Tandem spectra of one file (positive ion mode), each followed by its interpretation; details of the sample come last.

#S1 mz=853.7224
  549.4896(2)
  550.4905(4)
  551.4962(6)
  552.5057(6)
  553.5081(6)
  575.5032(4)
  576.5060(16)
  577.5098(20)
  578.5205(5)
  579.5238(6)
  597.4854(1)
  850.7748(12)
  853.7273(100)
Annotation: Ion formula C53H98NaO6+; adduct and structure open. This ion alone may not settle the call. Eluted at 10.4 min.

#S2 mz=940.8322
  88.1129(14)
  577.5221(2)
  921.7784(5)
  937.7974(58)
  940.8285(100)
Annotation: Tentative composition C60H110NO6+. This scan alone may not settle the call. Eluted at 10.1 min.

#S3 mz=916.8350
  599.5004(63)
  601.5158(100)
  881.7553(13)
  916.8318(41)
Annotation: Tentative composition C58H110NO6+. Eluted at 10.3 min.
Peak formulas, by exact mass: 916.8318 C58H110NO6+ precursor | 601.5158 C39H69O4+

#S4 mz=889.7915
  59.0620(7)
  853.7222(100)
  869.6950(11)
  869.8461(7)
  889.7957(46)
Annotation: Tentative composition C55H105N2O6+. This ion alone may not settle the call. Much of the strong signal is not assigned to this ion. Eluted at 10.4 min.

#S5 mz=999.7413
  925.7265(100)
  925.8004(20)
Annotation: Tentative composition C65H100NaO6+. Eluted at 10.1 min.

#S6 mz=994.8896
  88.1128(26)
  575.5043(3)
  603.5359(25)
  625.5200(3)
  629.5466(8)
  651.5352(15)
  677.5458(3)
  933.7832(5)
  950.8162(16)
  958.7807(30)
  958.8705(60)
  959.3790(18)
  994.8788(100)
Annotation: Losses from the precursor: 2 H2O to 958.8705. By mass alone: 88.1128 C5H14N+. Formula: undetermined. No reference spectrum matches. Eluted at 10.5 min.

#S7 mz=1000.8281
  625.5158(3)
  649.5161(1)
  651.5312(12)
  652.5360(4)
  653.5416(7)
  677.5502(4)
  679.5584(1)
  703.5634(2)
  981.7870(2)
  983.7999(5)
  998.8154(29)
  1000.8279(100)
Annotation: Tentative composition C65H108NO6+. Class: Glycerolipids. The selected precursor is its M+2 isotope peak. Estimated probability 0.84. Eluted at 10.3 min.

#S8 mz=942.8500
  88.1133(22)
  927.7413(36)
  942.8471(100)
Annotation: Tentative composition C60H112NO6+. This scan alone may not settle the call. Eluted at 10.3 min.

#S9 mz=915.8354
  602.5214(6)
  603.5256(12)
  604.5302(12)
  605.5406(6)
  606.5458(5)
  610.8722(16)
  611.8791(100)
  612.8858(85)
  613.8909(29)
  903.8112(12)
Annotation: Tentative composition C59H111O6+. This ion alone may not settle the call. Much of the strong signal is not assigned to this ion. Eluted at 10.5 min.

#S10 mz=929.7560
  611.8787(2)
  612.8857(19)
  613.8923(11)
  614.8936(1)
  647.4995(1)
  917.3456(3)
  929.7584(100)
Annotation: Tentative composition C61H101O6+. This scan alone may not settle the call. Eluted at 10.4 min.

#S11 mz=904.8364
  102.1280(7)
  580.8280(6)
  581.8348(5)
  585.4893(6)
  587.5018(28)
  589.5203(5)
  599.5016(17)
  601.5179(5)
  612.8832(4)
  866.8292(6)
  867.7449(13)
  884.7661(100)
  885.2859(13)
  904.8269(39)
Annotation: Ion formula C57H110NO6+; adduct and structure open. This scan alone may not settle the call. Eluted at 10.2 min.

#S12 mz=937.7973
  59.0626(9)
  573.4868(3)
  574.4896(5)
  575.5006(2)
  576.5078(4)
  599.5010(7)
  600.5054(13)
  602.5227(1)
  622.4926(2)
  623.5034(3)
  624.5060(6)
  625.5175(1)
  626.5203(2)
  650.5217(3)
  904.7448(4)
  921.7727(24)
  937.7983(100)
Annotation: Tentative composition C59H105N2O6+. This ion alone may not settle the call. Estimated probability 0.89. Eluted at 10.1 min.
Peak formulas, by exact mass: 937.7983 C59H105N2O6+ precursor | 921.7727 C59H103NO6+• | 650.5217 C38H70N2O6+• | 624.5060 C36H68N2O6+• | 623.5034 C41H67O4+

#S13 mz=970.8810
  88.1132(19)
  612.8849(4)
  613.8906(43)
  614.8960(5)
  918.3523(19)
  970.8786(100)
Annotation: Tentative composition C62H116NO6+. This scan alone may not settle the call. Eluted at 10.5 min.

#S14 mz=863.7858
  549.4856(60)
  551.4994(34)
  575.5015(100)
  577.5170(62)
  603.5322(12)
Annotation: Tentative composition C54H104NO6+. Eluted at 10.4 min.

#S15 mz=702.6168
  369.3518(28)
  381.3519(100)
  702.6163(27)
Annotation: [M+NH4]+ of C48H76O2; probably SE 28:2/20:4, CCC=CCC=CCC=CCC=CCCCCCCC(=O)OC1CCC2(C)C(=CCC3C2CCC2(C)C(C(C)C=CC(C)C(C)C)CCC32)C1 or a near isomer. Class: Steroids and steroid derivatives. Estimated probability 0.73. Eluted at 10.6 min.
Ranked candidates for C48H76O2 [M+NH4]+: SE 28:2/20:4, CCC=CCC=CCC=CCC=CCCCCCCC(=O)OC1CCC2(C)C(=CCC3C2CCC2(C)C(C(C)C=CC(C)C(C)C)CCC32)C1, p=73% | CCC=CCC=CCC=CCC=CCCCCCC(=O)OC1CCC2(C)C(=CCC3C2CCC2(C)C(C(C)C=CC(CC)C(C)C)CCC32)C1, p=3% | other, p=24%
Peak formulas, by exact mass: 702.6163 C48H80NO2+ precursor | 381.3519 C28H45+ | 369.3518 C27H45+

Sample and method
Sample origin: Mus musculus
Run details: material: plasma; time: 10 months; treatment: maternal Mediterranean high-fat diet, no BPA
Title: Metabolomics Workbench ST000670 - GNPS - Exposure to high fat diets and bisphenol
